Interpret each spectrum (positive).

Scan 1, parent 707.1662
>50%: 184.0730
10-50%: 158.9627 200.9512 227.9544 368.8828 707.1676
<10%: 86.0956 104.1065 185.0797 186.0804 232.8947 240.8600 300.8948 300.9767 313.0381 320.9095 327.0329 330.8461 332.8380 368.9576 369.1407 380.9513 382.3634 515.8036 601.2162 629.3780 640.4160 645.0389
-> By mass alone: 104.1065 C5H14NO+, 86.0956 C5H12N+. It comes off at 6.7 min.

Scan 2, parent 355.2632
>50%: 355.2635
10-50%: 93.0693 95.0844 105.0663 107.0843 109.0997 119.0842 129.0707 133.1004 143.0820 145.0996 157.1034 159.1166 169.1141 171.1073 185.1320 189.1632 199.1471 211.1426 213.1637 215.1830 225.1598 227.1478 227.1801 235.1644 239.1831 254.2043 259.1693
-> Ion formula C24H35O2+; adduct and structure open. It comes off at 4.8 min.

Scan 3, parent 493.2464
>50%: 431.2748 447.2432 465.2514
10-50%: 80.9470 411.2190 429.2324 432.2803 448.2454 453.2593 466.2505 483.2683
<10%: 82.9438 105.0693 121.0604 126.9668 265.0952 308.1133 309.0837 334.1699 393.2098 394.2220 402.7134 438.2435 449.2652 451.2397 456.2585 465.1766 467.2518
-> Precursor loses CO to 465.2514. Best ion formula, uncertain: C27H33N4O5+. A better scan would help confirm this. It comes off at 4.9 min.

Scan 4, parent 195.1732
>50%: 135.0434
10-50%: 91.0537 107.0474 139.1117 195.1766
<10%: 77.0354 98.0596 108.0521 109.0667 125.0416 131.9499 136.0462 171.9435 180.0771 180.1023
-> Ion formula C13H23O+; adduct and structure open. A better scan would help confirm this. Much of the strong signal is not assigned to this ion. It comes off at 6.2 min.

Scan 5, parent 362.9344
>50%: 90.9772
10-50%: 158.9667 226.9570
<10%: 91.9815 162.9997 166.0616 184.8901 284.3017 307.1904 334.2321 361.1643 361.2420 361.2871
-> Probably not a sample metabolite as such: salt cluster ion, C2H9O10SNa6+. It comes off at 7.0 min.

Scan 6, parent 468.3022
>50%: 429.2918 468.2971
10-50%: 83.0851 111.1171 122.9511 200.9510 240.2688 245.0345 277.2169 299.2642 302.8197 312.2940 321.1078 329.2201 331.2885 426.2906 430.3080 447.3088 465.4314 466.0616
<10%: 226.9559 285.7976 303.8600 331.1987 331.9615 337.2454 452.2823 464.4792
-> Precursor loses C2H2O to 426.2906. By mass alone: 111.1171 C8H15+, 83.0851 C6H11+. It comes off at 6.7 min.

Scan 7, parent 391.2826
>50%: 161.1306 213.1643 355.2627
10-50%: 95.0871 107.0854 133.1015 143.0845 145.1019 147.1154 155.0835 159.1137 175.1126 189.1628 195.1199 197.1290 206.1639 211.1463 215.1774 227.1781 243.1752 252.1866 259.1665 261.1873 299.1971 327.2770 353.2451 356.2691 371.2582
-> C24H39O4+; most likely C24H38O4 as [M+H]+. No structure assigned. It comes off at 4.8 min.

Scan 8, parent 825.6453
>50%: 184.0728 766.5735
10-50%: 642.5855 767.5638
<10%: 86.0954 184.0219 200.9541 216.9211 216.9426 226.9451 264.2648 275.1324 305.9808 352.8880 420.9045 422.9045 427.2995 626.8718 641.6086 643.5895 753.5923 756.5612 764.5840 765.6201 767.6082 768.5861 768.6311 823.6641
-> Best ion formula, uncertain: C45H91N2NaO7P+. A better scan would help confirm this. It comes off at 6.6 min.

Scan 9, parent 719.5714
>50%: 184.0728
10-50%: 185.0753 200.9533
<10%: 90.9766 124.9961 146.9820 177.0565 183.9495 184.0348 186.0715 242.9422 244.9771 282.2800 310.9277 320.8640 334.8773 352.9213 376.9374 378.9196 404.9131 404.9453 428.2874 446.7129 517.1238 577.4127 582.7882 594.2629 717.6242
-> Best ion formula, uncertain: C39H80N2O7P+. It comes off at 6.6 min.

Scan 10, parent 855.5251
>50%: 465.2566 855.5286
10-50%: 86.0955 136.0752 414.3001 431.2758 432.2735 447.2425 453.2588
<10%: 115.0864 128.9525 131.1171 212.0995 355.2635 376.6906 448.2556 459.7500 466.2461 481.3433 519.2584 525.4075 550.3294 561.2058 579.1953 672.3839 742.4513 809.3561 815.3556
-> By mass alone: 136.0752 C8H10NO+, 115.0864 C5H11N2O+, 86.0955 C5H12N+. Commonly read as 136.0752 (tyrosine immonium), 86.0955 (leucine or isoleucine immonium), though other structures fit. It comes off at 5.0 min.

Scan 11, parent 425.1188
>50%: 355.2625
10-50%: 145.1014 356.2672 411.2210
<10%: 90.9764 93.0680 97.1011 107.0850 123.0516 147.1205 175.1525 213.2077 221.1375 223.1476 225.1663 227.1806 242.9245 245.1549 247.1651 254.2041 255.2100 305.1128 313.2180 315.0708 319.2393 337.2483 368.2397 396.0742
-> Best ion formula, uncertain: C21H22NaO8+. A better scan would help confirm this. Much of the strong signal is not assigned to this ion. It comes off at 5.0 min.

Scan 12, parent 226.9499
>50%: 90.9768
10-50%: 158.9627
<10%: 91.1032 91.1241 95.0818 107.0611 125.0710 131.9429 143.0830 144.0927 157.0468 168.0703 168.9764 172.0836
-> Probably not a sample metabolite as such: salt cluster ion, C3H3O6Na4+. A better scan would help confirm this. It comes off at 7.0 min.

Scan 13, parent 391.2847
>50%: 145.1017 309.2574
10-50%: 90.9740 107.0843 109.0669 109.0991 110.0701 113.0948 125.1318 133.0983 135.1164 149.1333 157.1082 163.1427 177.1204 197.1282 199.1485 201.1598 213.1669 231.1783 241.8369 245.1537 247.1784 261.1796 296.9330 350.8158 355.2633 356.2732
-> Precursor loses 2 H2O to 355.2633. Peaks explained: 355.2633 C24H35O2+, 309.2574 C23H33+, 245.1537 C16H21O2+, 199.1485 C15H19+, 113.0948 C7H13O+, 107.0843 C8H11+. Ion formula C24H39O4+; adduct and structure open. It comes off at 5.5 min.

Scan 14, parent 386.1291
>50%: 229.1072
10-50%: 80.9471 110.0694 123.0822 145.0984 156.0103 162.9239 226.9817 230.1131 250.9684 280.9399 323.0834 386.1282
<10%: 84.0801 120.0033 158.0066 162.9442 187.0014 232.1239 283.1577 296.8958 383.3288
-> Best ion formula, uncertain: C18H20N5O3S+. A better scan would help confirm this. It comes off at 5.0 min.

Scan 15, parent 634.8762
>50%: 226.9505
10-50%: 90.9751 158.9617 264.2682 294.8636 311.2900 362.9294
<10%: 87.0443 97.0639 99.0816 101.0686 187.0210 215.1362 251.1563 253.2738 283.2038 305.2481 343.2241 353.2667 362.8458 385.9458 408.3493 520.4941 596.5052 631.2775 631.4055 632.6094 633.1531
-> Reads as inorganic or metal-containing ion. A better scan would help confirm this. It comes off at 6.9 min.

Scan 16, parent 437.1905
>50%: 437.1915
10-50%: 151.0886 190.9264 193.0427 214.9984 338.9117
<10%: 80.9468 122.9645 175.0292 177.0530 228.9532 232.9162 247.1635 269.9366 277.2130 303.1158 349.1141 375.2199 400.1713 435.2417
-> Best ion formula, uncertain: C24H30NaO6+. A better scan would help confirm this. It comes off at 5.5 min.

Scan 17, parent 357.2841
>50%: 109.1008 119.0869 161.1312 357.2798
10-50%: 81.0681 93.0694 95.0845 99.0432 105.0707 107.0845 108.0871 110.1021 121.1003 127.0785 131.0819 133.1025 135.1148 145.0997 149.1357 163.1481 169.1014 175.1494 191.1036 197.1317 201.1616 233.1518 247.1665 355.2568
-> By mass alone: 121.1003 C9H13+, 109.1008 C8H13+, 107.0845 C8H11+, 95.0845 C7H11+, 93.0694 C7H9+. It comes off at 5.1 min.

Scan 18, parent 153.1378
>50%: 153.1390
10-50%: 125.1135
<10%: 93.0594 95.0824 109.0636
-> Best ion formula, uncertain: C9H17N2+. A better scan would help confirm this. It comes off at 4.8 min.

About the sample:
Organism or sample type: Cutibacterium acnes
Instrument: maXis
Time: 72 h anaerobic incubation
Extract: methanol
Strain: Propionibacterium acnes HL030PA2
Material: bacterial culture
Medium: fecal culture medium with bile salts
Method: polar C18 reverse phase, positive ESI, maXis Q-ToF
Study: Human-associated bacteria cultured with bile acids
